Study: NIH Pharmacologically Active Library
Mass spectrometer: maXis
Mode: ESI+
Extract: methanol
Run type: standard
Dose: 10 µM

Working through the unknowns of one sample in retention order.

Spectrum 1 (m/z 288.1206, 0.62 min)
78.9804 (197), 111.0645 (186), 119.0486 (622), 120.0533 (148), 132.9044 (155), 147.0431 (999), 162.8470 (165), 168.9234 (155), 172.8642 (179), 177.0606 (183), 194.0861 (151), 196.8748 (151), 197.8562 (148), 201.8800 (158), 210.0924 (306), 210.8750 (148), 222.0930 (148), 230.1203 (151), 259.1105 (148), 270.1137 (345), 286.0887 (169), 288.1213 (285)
Fragments: 270.1137 C16H16NO3+, 222.0930 C15H12NO+, 210.0924 C14H12NO+, 147.0431 C9H7O2+, 119.0486 C8H7O+. [M+H]+ of C16H17NO4; best candidate, uncertain: Lycorine, OC1C=C2CCN3Cc4cc5c(cc4C(C1O)C23)OCO5.

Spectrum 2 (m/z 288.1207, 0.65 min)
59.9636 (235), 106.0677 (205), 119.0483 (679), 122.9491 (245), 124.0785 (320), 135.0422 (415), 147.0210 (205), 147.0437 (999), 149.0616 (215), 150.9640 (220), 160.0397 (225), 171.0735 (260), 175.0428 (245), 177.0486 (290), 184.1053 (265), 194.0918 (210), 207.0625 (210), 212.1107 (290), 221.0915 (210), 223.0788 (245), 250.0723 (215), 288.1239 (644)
Main product ions: 207.0625 C11H11O4+, 160.0397 C9H6NO2+, 147.0437 C9H7O2+, 135.0422 C8H7O2+, 119.0483 C8H7O+. [M+H]+ of C16H17NO4; best candidate, uncertain: Lycorine, OC1C=C2CCN3Cc4cc5c(cc4C(C1O)C23)OCO5. Much of the strong signal is not assigned to this ion.

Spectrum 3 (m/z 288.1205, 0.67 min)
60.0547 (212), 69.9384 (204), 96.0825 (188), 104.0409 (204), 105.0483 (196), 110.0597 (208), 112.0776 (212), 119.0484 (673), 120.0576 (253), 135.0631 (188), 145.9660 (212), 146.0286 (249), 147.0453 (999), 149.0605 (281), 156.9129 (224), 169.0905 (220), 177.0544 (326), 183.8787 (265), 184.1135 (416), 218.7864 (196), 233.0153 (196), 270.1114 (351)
Fragments: 270.1114 C16H16NO3+, 184.1135 C13H14N+, 177.0544 C10H9O3+, 149.0605 C9H9O2+, 147.0453 C9H7O2+, 119.0484 C8H7O+. [M+H]+ of C16H17NO4; best candidate, uncertain: Lycorine, OC1C=C2CCN3Cc4cc5c(cc4C(C1O)C23)OCO5.

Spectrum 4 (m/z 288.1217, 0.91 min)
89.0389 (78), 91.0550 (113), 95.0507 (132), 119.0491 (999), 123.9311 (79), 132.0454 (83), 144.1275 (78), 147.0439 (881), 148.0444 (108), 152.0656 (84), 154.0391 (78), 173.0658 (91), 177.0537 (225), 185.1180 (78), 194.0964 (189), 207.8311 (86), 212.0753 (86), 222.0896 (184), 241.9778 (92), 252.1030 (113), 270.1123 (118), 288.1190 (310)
Fragment formulas: 222.0896 C15H12NO+, 194.0964 C14H12N+, 177.0537 C10H9O3+, 147.0439 C9H7O2+, 119.0491 C8H7O+, 95.0507 C6H7O+. [M+H]+ of C16H17NO4; best candidate, uncertain: Lycorine, OC1C=C2CCN3Cc4cc5c(cc4C(C1O)C23)OCO5.
Structure candidates for C16H17NO4 [M+H]+, most likely first: 0.58 Lycorine, OC1C=C2CCN3Cc4cc5c(cc4C(C1O)C23)OCO5 | 0.42 other

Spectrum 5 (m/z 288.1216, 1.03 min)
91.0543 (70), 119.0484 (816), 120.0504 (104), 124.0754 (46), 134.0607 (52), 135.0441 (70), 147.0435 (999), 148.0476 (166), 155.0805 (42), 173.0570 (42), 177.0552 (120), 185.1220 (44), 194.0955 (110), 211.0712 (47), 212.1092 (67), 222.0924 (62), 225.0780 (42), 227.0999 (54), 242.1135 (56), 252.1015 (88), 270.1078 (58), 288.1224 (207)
Fragments: 177.0552 C10H9O3+, 147.0435 C9H7O2+, 119.0484 C8H7O+. C16H18NO4+; most likely C16H17NO4 as [M+H]+. No structure assigned.

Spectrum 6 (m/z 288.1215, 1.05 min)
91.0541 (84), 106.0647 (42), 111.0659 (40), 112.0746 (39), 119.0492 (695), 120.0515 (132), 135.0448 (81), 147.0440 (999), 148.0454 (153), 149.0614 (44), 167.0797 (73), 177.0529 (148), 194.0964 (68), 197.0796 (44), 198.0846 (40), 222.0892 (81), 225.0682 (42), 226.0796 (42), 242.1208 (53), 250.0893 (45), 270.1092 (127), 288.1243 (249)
Assigned ions: 147.0440 C9H7O2+, 119.0492 C8H7O+. C16H18NO4+; most likely C16H17NO4 as [M+H]+. No structure assigned.

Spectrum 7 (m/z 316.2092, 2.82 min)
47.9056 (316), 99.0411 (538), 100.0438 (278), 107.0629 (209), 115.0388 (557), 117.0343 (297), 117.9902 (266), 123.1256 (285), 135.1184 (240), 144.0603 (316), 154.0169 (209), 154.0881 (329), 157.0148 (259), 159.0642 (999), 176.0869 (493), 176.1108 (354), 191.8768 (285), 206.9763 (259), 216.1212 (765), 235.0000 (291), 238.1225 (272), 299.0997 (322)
Fragments: 216.1212 C10H18NO4+, 159.0642 C7H11O4+, 117.0343 C8H5O+, 115.0388 C5H7O3+. C16H30NO5+; most likely C16H29NO5 as [M+H]+. No structure assigned. Much of the strong signal is not assigned to this ion.

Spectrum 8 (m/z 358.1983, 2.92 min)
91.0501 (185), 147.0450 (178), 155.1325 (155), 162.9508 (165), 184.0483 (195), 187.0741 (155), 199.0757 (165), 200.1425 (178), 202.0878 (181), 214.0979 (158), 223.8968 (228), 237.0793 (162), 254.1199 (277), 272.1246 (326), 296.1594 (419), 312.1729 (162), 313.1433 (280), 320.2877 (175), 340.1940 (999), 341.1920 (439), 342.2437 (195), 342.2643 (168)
Main product ions: 313.1433 C19H21O4+, 272.1246 C16H18NO3+, 202.0878 C12H12NO2+, 147.0450 C9H7O2+. Tentative composition C21H28NO4+. Much of the strong signal is not assigned to this ion.

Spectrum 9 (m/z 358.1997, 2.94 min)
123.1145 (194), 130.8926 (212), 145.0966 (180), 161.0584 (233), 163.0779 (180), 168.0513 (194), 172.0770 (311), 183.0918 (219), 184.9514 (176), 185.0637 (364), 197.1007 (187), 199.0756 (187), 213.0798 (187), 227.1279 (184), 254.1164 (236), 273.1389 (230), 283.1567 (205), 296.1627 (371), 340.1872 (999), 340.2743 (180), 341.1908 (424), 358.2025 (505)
Composition C21H28NO4+; not identified further. A better scan would help confirm this. Much of the strong signal is not assigned to this ion.

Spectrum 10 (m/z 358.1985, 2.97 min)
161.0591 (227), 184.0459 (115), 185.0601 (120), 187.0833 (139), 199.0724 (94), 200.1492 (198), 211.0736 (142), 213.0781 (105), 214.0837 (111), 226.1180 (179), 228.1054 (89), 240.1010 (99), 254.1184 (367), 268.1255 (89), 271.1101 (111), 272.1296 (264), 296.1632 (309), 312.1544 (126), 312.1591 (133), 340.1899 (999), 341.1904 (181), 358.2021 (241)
Fragments: 340.1899 C21H26NO3+, 296.1632 C19H22NO2+, 272.1296 C16H18NO3+, 254.1184 C16H16NO2+. Tentative composition C21H28NO4+.

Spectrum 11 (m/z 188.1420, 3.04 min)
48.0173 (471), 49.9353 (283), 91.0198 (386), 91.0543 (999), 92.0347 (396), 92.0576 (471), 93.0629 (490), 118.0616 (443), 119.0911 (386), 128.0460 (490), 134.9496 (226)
Composition C13H18N+; not identified further. A better scan would help confirm this. Much of the strong signal is not assigned to this ion.

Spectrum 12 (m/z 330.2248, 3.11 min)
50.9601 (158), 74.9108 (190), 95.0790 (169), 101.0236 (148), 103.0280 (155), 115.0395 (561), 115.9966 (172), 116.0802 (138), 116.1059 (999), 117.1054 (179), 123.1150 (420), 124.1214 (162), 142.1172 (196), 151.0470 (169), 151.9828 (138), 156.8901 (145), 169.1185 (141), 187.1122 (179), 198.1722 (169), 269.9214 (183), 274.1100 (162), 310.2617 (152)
Tentative composition C17H32NO5+. A better scan would help confirm this. Much of the strong signal is not assigned to this ion.

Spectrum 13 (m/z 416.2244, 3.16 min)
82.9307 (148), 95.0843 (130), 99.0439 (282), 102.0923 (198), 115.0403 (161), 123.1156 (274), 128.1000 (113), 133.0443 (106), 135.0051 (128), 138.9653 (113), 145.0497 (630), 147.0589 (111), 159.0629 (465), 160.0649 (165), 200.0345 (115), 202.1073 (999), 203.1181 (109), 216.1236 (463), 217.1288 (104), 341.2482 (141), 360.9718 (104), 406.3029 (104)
C20H34NO8+; most likely C20H33NO8 as [M+H]+. No structure assigned. A better scan would help confirm this.
Structure candidates for C20H33NO8 [M+H]+, most likely first: 0.14 COC(=O)CCC(=O)OCCN1C(C)(C)CC(OC(=O)CCC(=O)O)CC1(C)C (in silico) | 0.86 other

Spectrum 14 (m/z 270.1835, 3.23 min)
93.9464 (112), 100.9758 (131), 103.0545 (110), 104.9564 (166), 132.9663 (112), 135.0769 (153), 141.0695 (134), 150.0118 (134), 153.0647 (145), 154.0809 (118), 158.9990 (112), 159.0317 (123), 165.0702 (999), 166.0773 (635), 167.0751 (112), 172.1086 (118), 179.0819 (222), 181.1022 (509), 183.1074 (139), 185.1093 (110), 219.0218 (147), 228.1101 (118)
Assigned ions: 181.1022 C14H13+, 141.0695 C11H9+, 103.0545 C8H7+. Composition C18H24NO+; not identified further. Much of the strong signal is not assigned to this ion.

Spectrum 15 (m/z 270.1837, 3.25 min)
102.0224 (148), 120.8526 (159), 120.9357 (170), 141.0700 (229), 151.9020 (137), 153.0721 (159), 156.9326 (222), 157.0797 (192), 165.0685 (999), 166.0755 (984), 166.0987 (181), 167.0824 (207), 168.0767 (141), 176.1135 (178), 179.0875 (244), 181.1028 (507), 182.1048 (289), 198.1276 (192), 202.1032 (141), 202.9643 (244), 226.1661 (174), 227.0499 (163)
Fragment formulas: 181.1028 C14H13+, 141.0700 C11H9+. Composition C18H24NO+; not identified further. Much of the strong signal is not assigned to this ion.

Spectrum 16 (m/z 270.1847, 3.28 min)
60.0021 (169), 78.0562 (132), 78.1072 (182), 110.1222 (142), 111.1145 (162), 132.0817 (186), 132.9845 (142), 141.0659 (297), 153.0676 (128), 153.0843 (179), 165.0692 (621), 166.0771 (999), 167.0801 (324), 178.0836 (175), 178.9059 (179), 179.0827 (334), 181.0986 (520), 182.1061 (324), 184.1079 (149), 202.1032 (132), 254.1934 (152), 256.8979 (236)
Assigned ions: 181.0986 C14H13+, 153.0676 C12H9+, 132.0817 C9H10N+. [M+H]+ of C18H23NO; best candidate, uncertain: Orphenadrine, Cc1ccccc1C(OCCN(C)C)c1ccccc1. Much of the strong signal is not assigned to this ion.

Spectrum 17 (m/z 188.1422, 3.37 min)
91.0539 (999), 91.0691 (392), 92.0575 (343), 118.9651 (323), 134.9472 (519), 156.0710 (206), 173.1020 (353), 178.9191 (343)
Tentative composition C13H18N+. May be an in-source fragment. Much of the strong signal is not assigned to this ion.

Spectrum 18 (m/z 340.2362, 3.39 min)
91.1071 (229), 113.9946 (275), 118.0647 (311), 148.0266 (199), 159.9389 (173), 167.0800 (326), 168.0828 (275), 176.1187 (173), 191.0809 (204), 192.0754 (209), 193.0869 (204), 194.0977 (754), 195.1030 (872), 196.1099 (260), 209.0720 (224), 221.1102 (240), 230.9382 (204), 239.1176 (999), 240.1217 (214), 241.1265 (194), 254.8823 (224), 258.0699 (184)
Main product ions: 239.1176 C15H15N2O+, 194.0977 C14H12N+. [M+H]+ of C21H29N3O; best candidate, uncertain: disopyramide, CC(C)N(CCC(C(N)=O)(c1ccccc1)c1ccccn1)C(C)C. Much of the strong signal is not assigned to this ion.

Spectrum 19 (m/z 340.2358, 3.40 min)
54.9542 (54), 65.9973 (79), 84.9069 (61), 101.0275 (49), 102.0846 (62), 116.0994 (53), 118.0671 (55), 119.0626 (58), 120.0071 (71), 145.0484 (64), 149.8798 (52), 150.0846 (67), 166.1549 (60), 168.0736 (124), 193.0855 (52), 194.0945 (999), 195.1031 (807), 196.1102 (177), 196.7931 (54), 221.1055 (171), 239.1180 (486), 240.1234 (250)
Peaks explained: 239.1180 C15H15N2O+, 196.1102 C14H14N+, 194.0945 C14H12N+, 65.9973 C3NO+. [M+H]+ of C21H29N3O, probably disopyramide, CC(C)N(CCC(C(N)=O)(c1ccccc1)c1ccccn1)C(C)C.
Structure candidates for C21H29N3O [M+H]+, most likely first: 0.84 disopyramide, CC(C)N(CCC(C(N)=O)(c1ccccc1)c1ccccn1)C(C)C | 0.16 other

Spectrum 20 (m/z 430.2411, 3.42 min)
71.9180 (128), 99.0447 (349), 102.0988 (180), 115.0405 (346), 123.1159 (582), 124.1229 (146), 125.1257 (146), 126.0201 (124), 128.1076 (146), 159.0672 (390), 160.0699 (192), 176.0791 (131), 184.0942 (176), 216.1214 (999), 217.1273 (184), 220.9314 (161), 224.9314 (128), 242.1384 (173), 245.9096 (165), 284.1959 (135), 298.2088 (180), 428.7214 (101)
[M+H]+ of C21H35NO8, probably COC(=O)CCC(=O)OCCN1C(C)(C)CC(OC(=O)CCC(=O)OC)CC1(C)C. A better scan would help confirm this.
Structure candidates for C21H35NO8 [M+H]+, most likely first: 0.73 COC(=O)CCC(=O)OCCN1C(C)(C)CC(OC(=O)CCC(=O)OC)CC1(C)C | 0.27 other

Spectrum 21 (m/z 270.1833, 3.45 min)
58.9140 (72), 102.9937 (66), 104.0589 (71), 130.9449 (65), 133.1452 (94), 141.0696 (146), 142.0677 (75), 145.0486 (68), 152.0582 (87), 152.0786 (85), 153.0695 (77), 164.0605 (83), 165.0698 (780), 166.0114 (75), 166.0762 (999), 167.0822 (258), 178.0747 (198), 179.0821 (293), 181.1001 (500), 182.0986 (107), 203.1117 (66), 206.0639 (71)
Composition C18H24NO+; not identified further. A better scan would help confirm this.

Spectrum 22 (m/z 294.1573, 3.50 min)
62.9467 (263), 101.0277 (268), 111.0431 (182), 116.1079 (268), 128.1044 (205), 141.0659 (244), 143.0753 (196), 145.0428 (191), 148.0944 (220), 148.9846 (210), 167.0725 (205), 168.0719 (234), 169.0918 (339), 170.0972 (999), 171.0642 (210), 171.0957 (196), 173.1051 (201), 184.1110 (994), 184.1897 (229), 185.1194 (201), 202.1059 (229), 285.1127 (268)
Fragments: 184.1110 C13H14N+, 170.0972 C12H12N+. [M+H]+ of C18H19N3O; best candidate, uncertain: ondansetron, Cc1nccn1CC1CCc2c(c3ccccc3n2C)C1=O. Much of the strong signal is not assigned to this ion.
